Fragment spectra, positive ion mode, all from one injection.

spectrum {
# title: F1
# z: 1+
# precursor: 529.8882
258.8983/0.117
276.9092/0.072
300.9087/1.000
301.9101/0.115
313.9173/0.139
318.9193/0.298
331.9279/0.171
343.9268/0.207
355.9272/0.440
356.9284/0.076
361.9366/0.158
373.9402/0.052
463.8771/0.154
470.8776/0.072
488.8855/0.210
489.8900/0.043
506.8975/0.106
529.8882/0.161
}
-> Reads as inorganic or metal-containing ion. Eluted at 12 s.

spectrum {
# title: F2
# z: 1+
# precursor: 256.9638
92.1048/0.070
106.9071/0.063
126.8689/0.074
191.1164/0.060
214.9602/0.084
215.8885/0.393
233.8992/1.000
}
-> Reads as inorganic or metal-containing ion. Eluted at 15 s.

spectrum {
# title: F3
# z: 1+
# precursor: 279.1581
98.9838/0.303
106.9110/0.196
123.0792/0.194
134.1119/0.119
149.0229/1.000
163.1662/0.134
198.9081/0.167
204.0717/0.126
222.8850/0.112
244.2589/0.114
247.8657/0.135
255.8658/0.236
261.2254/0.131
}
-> Tentative composition C16H23O4+. Eluted at 23 s.

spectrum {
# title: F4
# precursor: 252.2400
98.0964/0.056 C6H12N+ (loss of C9H18N2)
138.1275/0.086 C9H16N+ (loss of C6H14N2)
140.1429/1.000 C9H18N+ (loss of C6H12N2)
153.1382/0.471 C9H17N2+ (loss of C6H13N)
155.1530/0.049 C9H19N2+ (loss of C6H11N)
180.1743/0.137 C12H22N+ (loss of C3H8N2)
193.0850/0.077
195.1850/0.179 C12H23N2+ (loss of C3H7N)
252.2432/0.260 C15H30N3+ precursor
}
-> Ion C15H30N3+, likely [M+H]+ of C15H29N3; structure open. Eluted at 41 s.

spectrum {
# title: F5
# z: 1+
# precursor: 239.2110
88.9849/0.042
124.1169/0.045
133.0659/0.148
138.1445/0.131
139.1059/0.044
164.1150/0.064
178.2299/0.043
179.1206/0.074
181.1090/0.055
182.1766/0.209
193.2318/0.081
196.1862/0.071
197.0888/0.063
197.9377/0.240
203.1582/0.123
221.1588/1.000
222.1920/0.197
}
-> The ion is C14H27N2O+. A better scan would help confirm this. Some main peaks are unassigned, so the spectrum may be mixed. Eluted at 82 s.

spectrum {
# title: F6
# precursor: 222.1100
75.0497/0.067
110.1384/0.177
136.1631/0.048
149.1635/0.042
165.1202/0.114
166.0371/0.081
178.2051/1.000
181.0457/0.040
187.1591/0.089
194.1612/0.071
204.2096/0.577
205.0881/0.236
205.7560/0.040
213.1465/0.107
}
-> Tentative composition C12H16NO3+. A better scan would help confirm this. Some main peaks are unassigned, so the spectrum may be mixed. Eluted at 96 s.

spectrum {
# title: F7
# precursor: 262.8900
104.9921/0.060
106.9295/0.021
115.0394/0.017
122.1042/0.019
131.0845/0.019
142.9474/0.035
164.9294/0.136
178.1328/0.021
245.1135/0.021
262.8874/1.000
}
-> Reads as inorganic or metal-containing ion. Eluted at 104 s.

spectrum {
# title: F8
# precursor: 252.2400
138.1276/0.101 C9H16N+ (loss of C6H14N2)
140.1428/1.000 C9H18N+ (loss of C6H12N2)
153.1382/0.512 C9H17N2+ (loss of C6H13N)
155.1532/0.066 C9H19N2+ (loss of C6H11N)
180.1740/0.203 C12H22N+ (loss of C3H8N2)
193.0856/0.061
195.1847/0.187 C12H23N2+ (loss of C3H7N)
252.2431/0.465 C15H30N3+ precursor
}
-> Ion C15H30N3+, likely [M+H]+ of C15H29N3; structure open. Eluted at 106 s.

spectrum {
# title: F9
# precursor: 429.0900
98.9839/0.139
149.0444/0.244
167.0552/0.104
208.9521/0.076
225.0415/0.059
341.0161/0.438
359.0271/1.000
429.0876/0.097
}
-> Reads as siloxane background ion. Eluted at 165 s.

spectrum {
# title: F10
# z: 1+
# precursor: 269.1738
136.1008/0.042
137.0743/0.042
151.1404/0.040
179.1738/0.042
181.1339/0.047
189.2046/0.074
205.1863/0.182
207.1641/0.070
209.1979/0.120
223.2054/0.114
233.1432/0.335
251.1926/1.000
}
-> The ion is C15H25O4+. A better scan would help confirm this. Some main peaks are unassigned, so the spectrum may be mixed. Eluted at 169 s.

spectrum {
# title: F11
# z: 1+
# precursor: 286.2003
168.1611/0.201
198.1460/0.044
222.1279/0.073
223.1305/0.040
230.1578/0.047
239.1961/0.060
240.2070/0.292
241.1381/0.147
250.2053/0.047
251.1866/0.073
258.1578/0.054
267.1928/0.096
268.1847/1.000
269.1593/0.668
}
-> Tentative composition C15H28NO4+. Some main peaks are unassigned, so the spectrum may be mixed. Eluted at 174 s.

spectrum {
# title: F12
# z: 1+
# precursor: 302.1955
99.0438/0.032 C5H7O2+
102.0911/0.385 C5H12NO+
123.1164/0.136 C9H15+ (loss of C6H13NO5)
128.1066/0.015 C7H14NO+ (loss of C8H14O4)
184.1691/0.018 C11H22NO+ (loss of C4H6O4)
202.1068/0.038 C9H16NO4+ (loss of C6H12O)
272.0062/0.028
302.1953/1.000 C15H28NO5+ precursor
}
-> Ion C15H28NO5+, likely [M+H]+ of C15H27NO5; structure open. A better scan would help confirm this. Eluted at 175 s.
Possible structures for C15H27NO5 [M+H]+ (probability): 30% CC1(C)CC(O)CC(C)(C)N1CCOC(=O)CCC(=O)O; 21% CC1(C)CC(OC(=O)CCC(=O)O)CC(C)(C)N1CCO; 49% not listed

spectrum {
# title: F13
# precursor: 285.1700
183.0896/0.056
197.0710/0.055
211.1584/0.043
221.2347/0.109
225.1174/0.049
229.1976/0.071
239.1628/0.718 C14H23O3+ (loss of CH2O2)
249.1676/0.050
267.1570/1.000 C15H23O4+ (loss of H2O)
268.0866/0.115
}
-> Ion C15H25O5+, likely [M+H]+ of C15H24O5; structure open. A better scan would help confirm this. Eluted at 179 s.

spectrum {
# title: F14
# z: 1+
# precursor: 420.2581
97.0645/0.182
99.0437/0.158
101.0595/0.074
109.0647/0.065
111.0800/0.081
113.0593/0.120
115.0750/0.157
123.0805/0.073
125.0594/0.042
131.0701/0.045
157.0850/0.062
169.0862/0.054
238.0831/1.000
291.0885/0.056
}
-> By mass alone: 169.0862 C9H13O3+, 123.0805 C8H11O+, 109.0647 C7H9O+, 101.0595 C5H9O2+, 97.0645 C6H9O+. Eluted at 190 s.

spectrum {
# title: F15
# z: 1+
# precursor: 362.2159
95.0488/0.059 C6H7O+
95.0853/0.089 C7H11+
97.0646/0.713 C6H9O+
99.0439/1.000 C5H7O2+
99.0804/0.052 C6H11O+
101.0596/0.380 C5H9O2+
109.0646/0.101 C7H9O+
109.1000/0.046 C8H13+
110.9147/0.043
111.0436/0.065 C6H7O2+
111.0803/0.255 C7H11O+
113.0594/0.679 C6H9O2+
115.0751/0.537 C6H11O2+
121.1011/0.067 C9H13+
123.0801/0.292 C8H11O+
125.0593/0.111 C7H9O2+
125.0966/0.066 C8H13O+
127.0754/0.151 C7H11O2+
131.0698/0.179 C6H11O3+
137.0601/0.042 C8H9O2+
137.0961/0.094 C9H13O+
139.0750/0.078 C8H11O2+
141.0896/0.090 C8H13O2+
143.0710/0.053
155.0687/0.077
157.0855/0.255 C8H13O3+
169.0854/0.095 C9H13O3+ (loss of C8H19NO4)
179.1074/0.045
181.1216/0.085 C11H17O2+ (loss of C6H15NO5)
201.0755/0.099 C9H13O5+ (loss of C8H19NO2)
215.1264/0.078 C11H19O4+ (loss of C6H13NO3)
232.1547/0.057 C11H22NO4+ (loss of C6H10O3)
344.1870/0.102
344.2242/0.111
}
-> Ion C17H32NO7+, likely [M+NH4]+ of C17H28O7; structure open. Eluted at 192 s.

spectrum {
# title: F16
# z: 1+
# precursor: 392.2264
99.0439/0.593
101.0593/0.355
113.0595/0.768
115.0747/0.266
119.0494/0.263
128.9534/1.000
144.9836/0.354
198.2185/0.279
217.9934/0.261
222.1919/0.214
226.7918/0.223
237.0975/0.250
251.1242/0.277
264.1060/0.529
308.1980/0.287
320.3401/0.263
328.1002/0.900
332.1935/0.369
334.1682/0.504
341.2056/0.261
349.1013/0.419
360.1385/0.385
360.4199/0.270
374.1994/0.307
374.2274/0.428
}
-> By mass alone: 113.0595 C6H9O2+, 99.0439 C5H7O2+. Eluted at 194 s.

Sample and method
Organism or sample type: Homo sapiens
Mass spectrometer: LTQ Orbitrap Velos
Treatment: mock infection
Extract: MPLEx chloroform/methanol, organic phase
Method: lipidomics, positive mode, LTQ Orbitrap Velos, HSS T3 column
Time: 12 h
Material: primary human airway epithelial cells
Project: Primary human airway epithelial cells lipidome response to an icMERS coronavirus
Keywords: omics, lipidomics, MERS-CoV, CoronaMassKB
